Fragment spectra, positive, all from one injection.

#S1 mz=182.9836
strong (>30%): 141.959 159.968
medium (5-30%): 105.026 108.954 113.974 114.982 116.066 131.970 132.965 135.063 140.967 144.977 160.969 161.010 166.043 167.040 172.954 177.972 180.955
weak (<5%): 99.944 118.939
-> Likely inorganic or metal-containing ion. A better scan would help confirm this. It comes off at 55 s.

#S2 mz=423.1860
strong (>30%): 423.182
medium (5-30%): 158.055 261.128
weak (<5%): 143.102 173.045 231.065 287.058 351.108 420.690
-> C16H32NaO11+; most likely C16H32O11 as [M+Na]+. No structure assigned. Class: Organooxygen compounds. This ion alone may not settle the call. It comes off at 79 s.
Fragment ions: m/z 173.045 C7H9O5+ | m/z 231.065 C13H11O4+ | m/z 261.128 C10H22NaO6+ | m/z 287.058 C8H15O11+ | m/z 423.182 C16H32NaO11+ (precursor)

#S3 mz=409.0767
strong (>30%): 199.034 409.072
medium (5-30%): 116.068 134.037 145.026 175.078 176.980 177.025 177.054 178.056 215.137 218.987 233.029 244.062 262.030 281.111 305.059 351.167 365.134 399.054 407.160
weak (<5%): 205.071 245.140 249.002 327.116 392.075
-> Composition C16H18NaO11+; not identified further. A better scan would help confirm this. It comes off at 88 s.

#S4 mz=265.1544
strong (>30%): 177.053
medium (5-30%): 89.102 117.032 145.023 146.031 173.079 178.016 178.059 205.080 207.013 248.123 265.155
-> [M+H]+ of C14H20N2O3; best candidate, uncertain: Feruloylputrescine, COc1cc(C=CC(=O)NCCCCN)ccc1O. Class: Cinnamic acids and derivatives. A better scan would help confirm this. It comes off at 80 s.
Fragment ions: m/z 117.032 C8H5O+ | m/z 177.053 C10H9O3+ loss of C4H12N2 | m/z 265.155 C14H21N2O3+ (precursor)
Ranked candidates for C14H20N2O3 [M+H]+: Feruloylputrescine, COc1cc(C=CC(=O)NCCCCN)ccc1O 0.59 | other 0.41

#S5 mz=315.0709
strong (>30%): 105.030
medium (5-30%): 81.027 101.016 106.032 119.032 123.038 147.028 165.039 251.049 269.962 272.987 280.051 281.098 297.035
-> Composition C13H15O9+; not identified further. This ion alone may not settle the call. Much of the strong signal is not assigned to this ion. It comes off at 68 s.

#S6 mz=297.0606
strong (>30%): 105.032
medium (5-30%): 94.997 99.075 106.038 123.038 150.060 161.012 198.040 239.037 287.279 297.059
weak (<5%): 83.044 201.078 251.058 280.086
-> C13H13O8+; most likely C13H12O8 as [M+H]+. No structure assigned. A better scan would help confirm this. It comes off at 69 s.
Fragment ions: m/z 94.997 CH3O5+ | m/z 105.032 C7H5O+ | m/z 297.059 C13H13O8+ (precursor)
Ranked candidates for C13H12O8 [M+H]+: 2-(2-benzoyloxy-2-oxoethyl)-2-hydroxybutanedioic acid, O=C(O)CC(O)(CC(=O)OC(=O)c1ccccc1)C(=O)O 0.08 | 2-benzoyloxypropane-1,2,3-tricarboxylic acid, O=C(O)CC(CC(=O)O)(OC(=O)c1ccccc1)C(=O)O 0.05 | other 0.87

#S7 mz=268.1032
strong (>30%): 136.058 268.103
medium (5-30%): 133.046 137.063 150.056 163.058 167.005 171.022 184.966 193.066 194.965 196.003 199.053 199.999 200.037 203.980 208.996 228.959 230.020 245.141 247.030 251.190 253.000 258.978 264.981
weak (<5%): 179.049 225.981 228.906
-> Tentatively Adenosine, Nc1ncnc2c1ncn2C1OC(CO)C(O)C1O or a related isomer (C10H13N5O4, [M+H]+). A better scan would help confirm this. It comes off at 30 s.
Ranked candidates for C10H13N5O4 [M+H]+: Adenosine, Nc1ncnc2c1ncn2C1OC(CO)C(O)C1O 0.18 | 2-(6-aminopurin-9-yl)-2-(hydroxymethyl)oxolane-3,4-diol, Nc1ncnc2c1ncn2C1(CO)OCC(O)C1O 0.03 | 2-(hydroxymethyl)-5-(2-imino-1H-purin-9-yl)oxolane-3,4-diol, N=c1nc2c(c[nH]1)ncn2C1OC(CO)C(O)C1O 0.03 | other 0.76

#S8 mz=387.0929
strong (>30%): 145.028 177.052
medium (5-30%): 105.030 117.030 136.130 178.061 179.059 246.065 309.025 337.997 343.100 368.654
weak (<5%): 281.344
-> Composition C16H19O11+; not identified further. A better scan would help confirm this. Much of the strong signal is not assigned to this ion. It comes off at 80 s.

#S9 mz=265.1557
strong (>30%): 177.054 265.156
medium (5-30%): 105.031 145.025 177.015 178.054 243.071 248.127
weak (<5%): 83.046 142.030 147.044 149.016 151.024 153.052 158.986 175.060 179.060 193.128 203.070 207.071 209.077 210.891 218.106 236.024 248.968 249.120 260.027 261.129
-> C14H21N2O3+; most likely C14H20N2O3 as [M+H]+. No structure assigned. It comes off at 81 s.
Fragment ions: m/z 177.054 C10H9O3+ loss of C4H12N2 | m/z 248.127 C14H18NO3+ loss of NH3 | m/z 265.156 C14H21N2O3+ (precursor)
Ranked candidates for C14H20N2O3 [M+H]+: Feruloylputrescine, COc1cc(C=CC(=O)NCCCCN)ccc1O 0.43 | COc1ccc(C=CC(=O)NCCCCN)cc1O 0.08 | other 0.49

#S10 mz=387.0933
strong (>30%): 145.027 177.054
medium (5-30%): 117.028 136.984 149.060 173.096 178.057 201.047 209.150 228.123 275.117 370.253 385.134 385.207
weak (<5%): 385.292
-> C16H19O11+; most likely C16H18O11 as [M+H]+. No structure assigned. A better scan would help confirm this. It comes off at 89 s.
Fragment ions: m/z 145.027 C9H5O2+ | m/z 149.060 C9H9O2+ | m/z 173.096 C12H13O+ | m/z 177.054 C10H9O3+
Ranked candidates for C16H18O11 [M+H]+: O-Feruloylgalactaric acid, COc1cc(C=CC(=O)OC(C(=O)O)C(O)C(O)C(O)C(=O)O)ccc1O 0.26 | other 0.74

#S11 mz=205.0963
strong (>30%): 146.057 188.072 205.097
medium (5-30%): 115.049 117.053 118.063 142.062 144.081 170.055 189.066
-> [M+H]+ of C11H12N2O2, probably Tryptophan, NC(Cc1c[nH]c2ccccc12)C(=O)O. Class: Indoles and derivatives. A better scan would help confirm this. It comes off at 75 s.
Fragment ions: m/z 115.049 C4H7N2O2+ loss of C7H6 | m/z 144.081 C10H10N+ loss of CH3NO2 | m/z 188.072 C11H10NO2+ loss of NH3 | m/z 189.066 C10H9N2O2+ loss of CH4 | m/z 205.097 C11H13N2O2+ (precursor)
Ranked candidates for C11H12N2O2 [M+H]+: Tryptophan, NC(Cc1c[nH]c2ccccc12)C(=O)O 0.84 | other 0.16

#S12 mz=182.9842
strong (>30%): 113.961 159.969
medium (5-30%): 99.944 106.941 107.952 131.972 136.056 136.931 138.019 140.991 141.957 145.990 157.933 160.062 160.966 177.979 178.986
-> Likely inorganic or metal-containing ion. It comes off at 22 s.

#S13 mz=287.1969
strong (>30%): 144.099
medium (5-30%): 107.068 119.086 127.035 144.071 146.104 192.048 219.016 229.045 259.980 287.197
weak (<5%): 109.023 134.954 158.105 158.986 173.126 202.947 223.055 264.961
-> Best ion formula, uncertain: C14H27N2O4+. A better scan would help confirm this. Much of the strong signal is not assigned to this ion. It comes off at 18 s.

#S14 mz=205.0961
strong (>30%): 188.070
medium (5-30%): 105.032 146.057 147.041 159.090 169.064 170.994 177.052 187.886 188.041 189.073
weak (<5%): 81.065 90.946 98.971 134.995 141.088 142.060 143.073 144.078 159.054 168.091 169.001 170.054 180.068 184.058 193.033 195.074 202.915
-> C11H13N2O2+; most likely C11H12N2O2 as [M+H]+. No structure assigned. A better scan would help confirm this. It comes off at 78 s.
Fragment ions: m/z 105.032 C7H5O+ | m/z 159.054 C9H7N2O+ loss of C2H6O | m/z 159.090 C10H11N2+ loss of CH2O2 | m/z 188.070 C11H10NO2+ loss of NH3
Ranked candidates for C11H12N2O2 [M+H]+: Tryptophan, NC(Cc1c[nH]c2ccccc12)C(=O)O 0.23 | 2-(1H-indol-3-ylmethylamino)acetic acid, O=C(O)CNCc1c[nH]c2ccccc12 0.09 | other 0.68

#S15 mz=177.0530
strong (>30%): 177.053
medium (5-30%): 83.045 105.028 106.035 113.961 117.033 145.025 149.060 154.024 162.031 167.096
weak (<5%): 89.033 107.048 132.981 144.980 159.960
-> Composition C10H9O3+; not identified further. A better scan would help confirm this. It comes off at 80 s.

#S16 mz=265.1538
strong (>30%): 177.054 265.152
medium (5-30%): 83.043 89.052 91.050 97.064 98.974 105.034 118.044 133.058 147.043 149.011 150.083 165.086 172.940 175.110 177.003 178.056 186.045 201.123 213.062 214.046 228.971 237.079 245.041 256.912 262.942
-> Tentatively Feruloylputrescine, COc1cc(C=CC(=O)NCCCCN)ccc1O or a related isomer (C14H20N2O3, [M+H]+). A better scan would help confirm this. It comes off at 82 s.
Fragment ions: m/z 91.050 C2H7N2O2+ | m/z 97.064 C6H9O+ | m/z 105.034 C7H5O+ | m/z 147.043 C9H7O2+ | m/z 175.110 C12H15O+ loss of C2H6N2O2 | m/z 177.054 C10H9O3+ loss of C4H12N2 | m/z 201.123 C9H17N2O3+ loss of C5H4 | m/z 265.152 C14H21N2O3+ (precursor)
Ranked candidates for C14H20N2O3 [M+H]+: Feruloylputrescine, COc1cc(C=CC(=O)NCCCCN)ccc1O 0.34 | COc1ccc(C=CC(=O)NCCCCN)cc1O 0.05 | other 0.61

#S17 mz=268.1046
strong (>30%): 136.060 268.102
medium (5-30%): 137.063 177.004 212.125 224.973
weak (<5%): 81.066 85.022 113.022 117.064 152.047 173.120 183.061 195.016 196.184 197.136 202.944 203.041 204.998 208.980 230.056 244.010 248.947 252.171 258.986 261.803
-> Tentatively Adenosine, Nc1ncnc2c1ncn2C1OC(CO)C(O)C1O or a related isomer (C10H13N5O4, [M+H]+). A better scan would help confirm this. It comes off at 32 s.
Ranked candidates for C10H13N5O4 [M+H]+: Adenosine, Nc1ncnc2c1ncn2C1OC(CO)C(O)C1O 0.30 | 4-(6-aminopurin-9-yl)-2-(hydroxymethyl)oxolane-3,4-diol, Nc1ncnc2c1ncn2C1(O)COC(CO)C1O 0.03 | other 0.67

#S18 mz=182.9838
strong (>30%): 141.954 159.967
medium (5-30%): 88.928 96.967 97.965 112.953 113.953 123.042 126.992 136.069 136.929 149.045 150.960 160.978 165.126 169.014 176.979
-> Likely inorganic or metal-containing ion. A better scan would help confirm this. It comes off at 24 s.

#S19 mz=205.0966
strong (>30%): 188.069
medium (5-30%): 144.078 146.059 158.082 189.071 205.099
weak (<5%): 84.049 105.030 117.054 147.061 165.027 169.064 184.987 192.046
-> [M+H]+ of C11H12N2O2, probably Tryptophan, NC(Cc1c[nH]c2ccccc12)C(=O)O. Class: Indoles and derivatives. It comes off at 77 s.
Fragment ions: m/z 146.059 C9H8NO+ loss of C2H5NO | m/z 188.069 C11H10NO2+ loss of NH3
Ranked candidates for C11H12N2O2 [M+H]+: Tryptophan, NC(Cc1c[nH]c2ccccc12)C(=O)O 0.74 | other 0.26

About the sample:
Source: Citrus sinensis
Mass spectrometer: maXis 4G
Extract: ethanol (100%)
Material: leaf
Dataset: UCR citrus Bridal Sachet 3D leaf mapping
